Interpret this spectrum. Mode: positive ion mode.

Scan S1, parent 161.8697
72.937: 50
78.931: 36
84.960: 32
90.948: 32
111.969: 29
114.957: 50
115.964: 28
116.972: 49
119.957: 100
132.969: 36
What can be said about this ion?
Likely inorganic or metal-containing ion. Retention time: 734 s.

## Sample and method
Organism: Mus musculus
Mass spectrometer: Q Exactive
Preparation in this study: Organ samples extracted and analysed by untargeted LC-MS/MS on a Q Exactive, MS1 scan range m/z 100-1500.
Sample metadata: sex: female; material: brain
Project: ABX 3D Mouse Plates 22-28
Keywords: 3DMouse
